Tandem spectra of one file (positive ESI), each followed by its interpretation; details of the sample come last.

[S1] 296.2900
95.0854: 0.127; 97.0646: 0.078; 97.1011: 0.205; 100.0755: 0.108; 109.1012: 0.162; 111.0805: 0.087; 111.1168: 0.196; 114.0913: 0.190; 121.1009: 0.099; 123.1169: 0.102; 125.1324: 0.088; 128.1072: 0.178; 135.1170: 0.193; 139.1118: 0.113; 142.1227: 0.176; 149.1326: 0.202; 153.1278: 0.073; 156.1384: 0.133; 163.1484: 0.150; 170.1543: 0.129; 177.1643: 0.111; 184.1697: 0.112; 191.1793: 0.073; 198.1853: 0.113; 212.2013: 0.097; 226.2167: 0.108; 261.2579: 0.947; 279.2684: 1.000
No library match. No formula scored well. By mass alone: 95.0854 C7H11+. RT = 13.8 min

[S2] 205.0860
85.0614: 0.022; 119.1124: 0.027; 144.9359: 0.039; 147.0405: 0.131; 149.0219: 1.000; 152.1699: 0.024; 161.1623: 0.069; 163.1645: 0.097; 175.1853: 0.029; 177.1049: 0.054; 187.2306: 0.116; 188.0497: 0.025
The ion is C12H13O3+. This scan alone may not settle the call. RT = 14.0 min

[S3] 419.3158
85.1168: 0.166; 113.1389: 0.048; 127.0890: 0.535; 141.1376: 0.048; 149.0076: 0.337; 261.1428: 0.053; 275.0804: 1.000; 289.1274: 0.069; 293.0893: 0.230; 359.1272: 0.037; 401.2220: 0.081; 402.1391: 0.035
The ion is C26H43O4+. This scan alone may not settle the call. Much of the strong signal is not assigned to this ion. RT = 14.1 min

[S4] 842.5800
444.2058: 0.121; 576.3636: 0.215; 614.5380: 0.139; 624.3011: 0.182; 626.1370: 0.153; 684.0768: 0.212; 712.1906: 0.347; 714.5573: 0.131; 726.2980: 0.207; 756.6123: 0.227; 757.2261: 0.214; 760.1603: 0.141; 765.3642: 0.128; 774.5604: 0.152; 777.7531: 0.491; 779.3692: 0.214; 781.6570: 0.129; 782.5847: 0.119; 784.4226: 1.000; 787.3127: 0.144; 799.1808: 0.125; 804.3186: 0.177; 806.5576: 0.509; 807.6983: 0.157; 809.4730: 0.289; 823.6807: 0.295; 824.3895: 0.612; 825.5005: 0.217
Ion formula probably C50H76N5O6+. This ion alone may not settle the call. Much of the strong signal is not assigned to this ion. RT = 14.2 min

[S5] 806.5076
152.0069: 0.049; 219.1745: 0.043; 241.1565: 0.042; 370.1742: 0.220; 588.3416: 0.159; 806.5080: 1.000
Tentatively CC(C)Cc1cc(Cn2c(=O)n(Cc3cc(CC(C)C)c(O)c(C(C)(C)C)c3)c(=O)n(Cc3cc(CC(C)C)c(O)c(C(C)(C)C)c3)c2=O)cc(C(C)(C)C)c1O or a related isomer (C48H69N3O6, [M+Na]+). Likely class: Benzene and substituted derivatives. RT = 14.2 min.
Possible structures for C48H69N3O6 [M+Na]+ (probability): 0.30 Irganox 3114, CC(C)(C)c1cc(Cn2c(=O)n(Cc3cc(C(C)(C)C)c(O)c(C(C)(C)C)c3)c(=O)n(Cc3cc(C(C)(C)C)c(O)c(C(C)(C)C)c3)c2=O)cc(C(C)(C)C)c1O; 0.03 CC(C)Cc1cc(Cn2c(=O)n(Cc3cc(CC(C)C)c(O)c(C(C)(C)C)c3)c(=O)n(Cc3cc(CC(C)C)c(O)c(C(C)(C)C)c3)c2=O)cc(C(C)(C)C)c1O; 0.67 other
Assigned peaks: 152.0069 = C3H3N3NaO3+; 219.1745 = C15H23O+; 241.1565 = C15H22NaO+; 370.1742 = C18H25N3NaO4+; 588.3416 = C33H47N3NaO5+; 806.5080 = precursor

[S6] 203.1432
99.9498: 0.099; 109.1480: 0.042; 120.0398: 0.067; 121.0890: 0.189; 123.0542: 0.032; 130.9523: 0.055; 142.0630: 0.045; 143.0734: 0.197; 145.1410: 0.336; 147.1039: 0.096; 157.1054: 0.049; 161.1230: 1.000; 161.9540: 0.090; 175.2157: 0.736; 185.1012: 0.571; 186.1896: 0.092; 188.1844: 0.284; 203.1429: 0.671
Ion formula probably C14H19O+. This scan alone may not settle the call. Much of the strong signal is not assigned to this ion. RT = 14.3 min

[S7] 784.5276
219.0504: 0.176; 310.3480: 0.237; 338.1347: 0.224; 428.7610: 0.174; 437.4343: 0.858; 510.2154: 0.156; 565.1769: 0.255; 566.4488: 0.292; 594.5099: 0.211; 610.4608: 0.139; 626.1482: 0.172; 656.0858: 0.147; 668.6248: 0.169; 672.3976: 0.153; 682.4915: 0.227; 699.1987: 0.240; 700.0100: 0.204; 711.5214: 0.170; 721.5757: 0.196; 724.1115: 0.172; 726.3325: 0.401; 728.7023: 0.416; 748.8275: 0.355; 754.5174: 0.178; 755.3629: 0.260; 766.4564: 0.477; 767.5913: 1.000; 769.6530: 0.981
Ion formula probably C48H70N3O6+. This ion alone may not settle the call. Much of the strong signal is not assigned to this ion. RT = 14.3 min

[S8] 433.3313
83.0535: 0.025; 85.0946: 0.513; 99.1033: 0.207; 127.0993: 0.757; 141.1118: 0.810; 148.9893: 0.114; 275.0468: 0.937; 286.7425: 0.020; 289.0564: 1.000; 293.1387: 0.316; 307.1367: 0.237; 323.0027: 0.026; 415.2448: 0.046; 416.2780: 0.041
Ion formula probably C27H45O4+. This scan alone may not settle the call. Much of the strong signal is not assigned to this ion. RT = 14.4 min

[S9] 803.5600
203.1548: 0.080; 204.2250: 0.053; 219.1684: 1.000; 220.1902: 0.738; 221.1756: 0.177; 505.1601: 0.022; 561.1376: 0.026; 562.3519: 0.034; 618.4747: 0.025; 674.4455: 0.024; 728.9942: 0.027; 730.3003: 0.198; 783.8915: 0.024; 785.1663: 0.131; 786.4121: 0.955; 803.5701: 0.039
Ion formula probably C48H73N4O6+. What was isolated is the M+2 isotope of that ion. RT = 14.4 min

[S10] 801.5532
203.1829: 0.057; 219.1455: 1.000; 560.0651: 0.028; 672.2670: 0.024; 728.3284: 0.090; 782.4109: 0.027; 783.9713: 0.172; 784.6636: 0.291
[M+NH4]+ of C48H69N3O6; best candidate, uncertain: Irganox 3114, CC(C)(C)c1cc(Cn2c(=O)n(Cc3cc(C(C)(C)C)c(O)c(C(C)(C)C)c3)c(=O)n(Cc3cc(C(C)(C)C)c(O)c(C(C)(C)C)c3)c2=O)cc(C(C)(C)C)c1O. This scan alone may not settle the call. RT = 14.5 min.
Possible structures for C48H69N3O6 [M+NH4]+ (probability): 0.56 Irganox 3114, CC(C)(C)c1cc(Cn2c(=O)n(Cc3cc(C(C)(C)C)c(O)c(C(C)(C)C)c3)c(=O)n(Cc3cc(C(C)(C)C)c(O)c(C(C)(C)C)c3)c2=O)cc(C(C)(C)C)c1O; 0.44 other
Assigned peaks: 219.1455 = C8H19N4O3+

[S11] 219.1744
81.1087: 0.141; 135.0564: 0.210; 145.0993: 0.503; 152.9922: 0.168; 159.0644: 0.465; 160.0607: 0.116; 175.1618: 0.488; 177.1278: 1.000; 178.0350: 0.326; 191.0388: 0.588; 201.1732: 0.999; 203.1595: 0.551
Ion formula probably C15H23O+. Much of the strong signal is not assigned to this ion. RT = 14.5 min

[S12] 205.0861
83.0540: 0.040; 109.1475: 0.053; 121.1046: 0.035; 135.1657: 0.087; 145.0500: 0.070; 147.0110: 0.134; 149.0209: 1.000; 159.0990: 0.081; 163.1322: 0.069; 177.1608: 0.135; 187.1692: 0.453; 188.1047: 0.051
Ion formula probably C12H13O3+. This scan alone may not settle the call. Much of the strong signal is not assigned to this ion. RT = 14.5 min

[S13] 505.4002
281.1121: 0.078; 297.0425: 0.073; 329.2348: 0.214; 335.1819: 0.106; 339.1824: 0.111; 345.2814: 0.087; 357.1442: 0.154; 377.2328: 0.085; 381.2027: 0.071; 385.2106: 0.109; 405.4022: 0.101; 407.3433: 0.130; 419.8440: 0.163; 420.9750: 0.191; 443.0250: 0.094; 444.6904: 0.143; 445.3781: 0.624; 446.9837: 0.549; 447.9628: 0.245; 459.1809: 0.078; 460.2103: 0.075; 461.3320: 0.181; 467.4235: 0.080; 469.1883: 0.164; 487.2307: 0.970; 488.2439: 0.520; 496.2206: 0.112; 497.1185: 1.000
Ion formula probably C30H53N2O4+. This scan alone may not settle the call. Much of the strong signal is not assigned to this ion. RT = 14.7 min

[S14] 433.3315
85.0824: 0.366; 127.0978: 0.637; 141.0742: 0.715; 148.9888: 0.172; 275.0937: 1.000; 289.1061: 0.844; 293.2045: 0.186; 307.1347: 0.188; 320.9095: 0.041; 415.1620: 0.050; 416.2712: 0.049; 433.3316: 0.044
The ion is C27H45O4+. This scan alone may not settle the call. Much of the strong signal is not assigned to this ion. RT = 14.7 min

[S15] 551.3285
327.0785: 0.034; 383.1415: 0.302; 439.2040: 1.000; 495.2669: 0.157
[M+H]+ of C34H47O4P; best candidate, uncertain: bis(2,4-ditert-butylphenyl) phenyl phosphate, CC(C)(C)c1ccc(OP(=O)(Oc2ccccc2)Oc2ccc(C(C)(C)C)cc2C(C)(C)C)c(C(C)(C)C)c1. RT = 15.0 min.
Possible structures for C34H47O4P [M+H]+ (probability): 0.55 bis(2,4-ditert-butylphenyl) phenyl phosphate, CC(C)(C)c1ccc(OP(=O)(Oc2ccccc2)Oc2ccc(C(C)(C)C)cc2C(C)(C)C)c(C(C)(C)C)c1; 0.45 other
Assigned peaks: 383.1415 = C22H24O4P+; 439.2040 = C26H32O4P+; 495.2669 = C30H40O4P+ (loss of C4H8)

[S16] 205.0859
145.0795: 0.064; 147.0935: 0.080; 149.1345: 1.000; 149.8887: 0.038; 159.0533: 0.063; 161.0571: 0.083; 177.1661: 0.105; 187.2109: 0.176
Ion formula probably C12H13O3+. This scan alone may not settle the call. Much of the strong signal is not assigned to this ion. RT = 15.0 min

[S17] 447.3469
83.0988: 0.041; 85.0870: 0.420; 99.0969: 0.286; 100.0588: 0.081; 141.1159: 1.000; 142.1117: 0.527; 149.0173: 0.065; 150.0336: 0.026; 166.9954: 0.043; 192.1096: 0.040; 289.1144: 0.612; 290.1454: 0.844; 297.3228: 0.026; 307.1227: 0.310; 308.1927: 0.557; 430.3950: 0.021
Ion formula probably C28H47O4+. This scan alone may not settle the call. Much of the strong signal is not assigned to this ion. RT = 15.0 min

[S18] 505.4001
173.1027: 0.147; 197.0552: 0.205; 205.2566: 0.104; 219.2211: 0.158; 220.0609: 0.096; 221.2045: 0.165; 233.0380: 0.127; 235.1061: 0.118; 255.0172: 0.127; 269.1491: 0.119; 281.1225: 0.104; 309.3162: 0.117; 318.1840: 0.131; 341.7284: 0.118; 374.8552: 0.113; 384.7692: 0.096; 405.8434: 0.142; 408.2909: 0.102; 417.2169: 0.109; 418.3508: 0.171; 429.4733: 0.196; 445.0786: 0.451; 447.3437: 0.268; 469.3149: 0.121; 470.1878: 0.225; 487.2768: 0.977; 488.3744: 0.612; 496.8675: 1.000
Ion formula probably C30H53N2O4+. Much of the strong signal is not assigned to this ion. RT = 15.0 min

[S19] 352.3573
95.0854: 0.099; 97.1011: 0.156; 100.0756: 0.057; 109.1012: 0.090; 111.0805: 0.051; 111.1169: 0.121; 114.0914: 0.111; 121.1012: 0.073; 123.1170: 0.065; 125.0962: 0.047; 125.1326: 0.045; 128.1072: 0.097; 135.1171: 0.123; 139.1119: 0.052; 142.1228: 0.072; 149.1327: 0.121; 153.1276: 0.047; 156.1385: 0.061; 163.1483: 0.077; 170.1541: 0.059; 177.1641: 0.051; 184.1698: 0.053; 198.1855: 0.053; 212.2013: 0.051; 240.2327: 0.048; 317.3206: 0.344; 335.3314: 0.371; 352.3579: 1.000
A weak lead: FA 23:1 amide, C23H45NO, [M+H]+. RT = 15.1 min.
Assigned peaks: 95.0854 = C7H11+; 97.1011 = C7H13+; 100.0756 = C5H10NO+; 109.1012 = C8H13+; 111.0805 = C7H11O+; 111.1169 = C8H15+; 114.0914 = C6H12NO+; 121.1012 = C9H13+; 123.1170 = C9H15+; 125.0962 = C8H13O+; 125.1326 = C9H17+; 128.1072 = C7H14NO+; 135.1171 = C10H15+; 139.1119 = C9H15O+; 142.1228 = C8H16NO+; 149.1327 = C11H17+; 153.1276 = C10H17O+; 156.1385 = C9H18NO+; 163.1483 = C12H19+; 170.1541 = C10H20NO+; 177.1641 = C13H21+; 184.1698 = C11H22NO+; 198.1855 = C12H24NO+; 212.2013 = C13H26NO+; 240.2327 = C15H30NO+; 317.3206 = C23H41+ (loss of H2O + NH3); 335.3314 = C23H43O+ (loss of NH3); 352.3579 = precursor

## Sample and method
Acquired on: LTQ Velos ETD
Method: LC-MS/MS lipidomics, positive mode
Run type: pooled QC
Project: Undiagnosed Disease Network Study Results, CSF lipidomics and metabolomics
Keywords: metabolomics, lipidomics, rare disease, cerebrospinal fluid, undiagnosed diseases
